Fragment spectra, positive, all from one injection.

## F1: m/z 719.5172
MZ 327.0789 INT 21 <C18H16O4P+>
MZ 453.2201 INT 45 <C27H34O4P+>
MZ 467.2357 INT 24 <C28H36O4P+>
MZ 579.3611 INT 39 <C36H52O4P+>
MZ 593.3768 INT 74 <C37H54O4P+>
MZ 719.5179 INT 100 <C46H72O4P+ precursor>
Interpretation: Ion formula probably C46H72O4P+. A better scan would help confirm this. It comes off at 1496 s.

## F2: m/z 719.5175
MZ 93.9599 INT 1
MZ 126.1090 INT 1
MZ 184.0747 INT 2
MZ 327.0786 INT 18 <C18H16O4P+>
MZ 355.6891 INT 1
MZ 368.7664 INT 1
MZ 447.6635 INT 1
MZ 453.1662 INT 1
MZ 453.2195 INT 38 <C27H34O4P+>
MZ 467.2355 INT 19 <C28H36O4P+>
MZ 505.8206 INT 1
MZ 550.0789 INT 1
MZ 560.4488 INT 1
MZ 579.3607 INT 36 <C36H52O4P+>
MZ 593.3763 INT 68 <C37H54O4P+>
MZ 719.5167 INT 100 <C46H72O4P+ precursor>
Interpretation: Ion C46H72O4P+, likely [M+H]+ of C46H71O4P; structure open. It comes off at 1506 s.

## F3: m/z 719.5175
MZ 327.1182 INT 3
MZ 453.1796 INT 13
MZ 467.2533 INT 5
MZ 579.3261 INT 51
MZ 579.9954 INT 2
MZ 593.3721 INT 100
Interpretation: Ion formula probably C46H72O4P+. A better scan would help confirm this. It comes off at 1507 s.

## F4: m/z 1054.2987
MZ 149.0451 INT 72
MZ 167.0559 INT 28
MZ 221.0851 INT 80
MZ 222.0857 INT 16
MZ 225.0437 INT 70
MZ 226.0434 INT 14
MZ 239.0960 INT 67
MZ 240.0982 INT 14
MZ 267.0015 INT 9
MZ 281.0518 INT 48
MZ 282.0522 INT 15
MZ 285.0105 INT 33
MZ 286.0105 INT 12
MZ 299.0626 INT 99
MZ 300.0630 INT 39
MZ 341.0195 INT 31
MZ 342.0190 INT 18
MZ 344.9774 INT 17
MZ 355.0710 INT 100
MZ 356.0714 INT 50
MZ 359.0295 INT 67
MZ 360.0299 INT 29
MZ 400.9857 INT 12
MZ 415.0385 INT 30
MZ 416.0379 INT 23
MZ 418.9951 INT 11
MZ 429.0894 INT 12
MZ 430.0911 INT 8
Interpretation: Low-mass fragments fit 149.0451 C5H9O5+. It comes off at 1515 s.

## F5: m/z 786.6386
MZ 95.0856 INT 3
MZ 97.1013 INT 3
MZ 109.1017 INT 3
MZ 111.0810 INT 1
MZ 111.1171 INT 3
MZ 121.1022 INT 2
MZ 123.1179 INT 1
MZ 131.0859 INT 3
MZ 135.1171 INT 3
MZ 149.1336 INT 2
MZ 163.1490 INT 2
MZ 184.0740 INT 22 <C5H15NO4P+>
MZ 266.2870 INT 2
MZ 294.3164 INT 8 <C20H40N+>
MZ 303.3068 INT 2
MZ 312.3288 INT 2
MZ 321.3155 INT 4
MZ 339.2910 INT 8 <C21H39O3+>
MZ 364.2625 INT 3
MZ 367.3204 INT 6 <C23H43O3+>
MZ 392.2948 INT 14
MZ 395.3110 INT 2
MZ 395.3534 INT 100 <C25H47O3+>
MZ 420.3248 INT 1
MZ 423.3856 INT 22 <C27H51O3+>
Interpretation: Tentatively the lipid PE O-40:2 (C45H88NO7P, [M+H]+). It comes off at 1503 s.

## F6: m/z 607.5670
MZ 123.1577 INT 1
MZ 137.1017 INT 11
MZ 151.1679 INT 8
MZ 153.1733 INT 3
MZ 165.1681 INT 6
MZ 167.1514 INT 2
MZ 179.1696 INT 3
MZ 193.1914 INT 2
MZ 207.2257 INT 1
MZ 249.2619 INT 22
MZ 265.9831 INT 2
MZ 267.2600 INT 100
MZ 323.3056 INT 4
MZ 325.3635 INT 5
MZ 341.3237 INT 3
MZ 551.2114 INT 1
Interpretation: The ion is C39H75O4+. A better scan would help confirm this. Much of the strong signal is not assigned to this ion. It comes off at 1518 s.

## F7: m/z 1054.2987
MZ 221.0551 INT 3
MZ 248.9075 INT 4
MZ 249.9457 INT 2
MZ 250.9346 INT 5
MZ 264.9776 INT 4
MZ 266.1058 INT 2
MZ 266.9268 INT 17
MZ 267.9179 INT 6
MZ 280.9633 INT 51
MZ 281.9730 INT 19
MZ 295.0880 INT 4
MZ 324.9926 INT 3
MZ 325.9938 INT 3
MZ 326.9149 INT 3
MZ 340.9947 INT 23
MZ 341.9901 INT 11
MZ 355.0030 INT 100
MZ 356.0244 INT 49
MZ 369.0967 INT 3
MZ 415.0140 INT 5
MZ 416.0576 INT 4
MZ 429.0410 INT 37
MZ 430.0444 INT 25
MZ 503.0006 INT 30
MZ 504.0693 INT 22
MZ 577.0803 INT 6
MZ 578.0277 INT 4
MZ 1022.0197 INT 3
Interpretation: Likely siloxane background ion. A better scan would help confirm this. It comes off at 1515 s.

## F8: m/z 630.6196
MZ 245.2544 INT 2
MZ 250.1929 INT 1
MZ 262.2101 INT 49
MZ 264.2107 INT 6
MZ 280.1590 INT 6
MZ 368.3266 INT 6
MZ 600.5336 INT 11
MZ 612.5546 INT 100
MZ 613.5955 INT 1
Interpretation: Likely inorganic or metal-containing ion. It comes off at 1506 s.

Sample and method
Sample origin: Homo sapiens
Mass spectrometer: LTQ Orbitrap Velos
Study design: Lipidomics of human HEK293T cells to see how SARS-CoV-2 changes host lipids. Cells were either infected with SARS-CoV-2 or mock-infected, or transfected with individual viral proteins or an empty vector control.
Treatment: mock infection
Strain: HEK293T-ACE2
Material: cells
Dataset: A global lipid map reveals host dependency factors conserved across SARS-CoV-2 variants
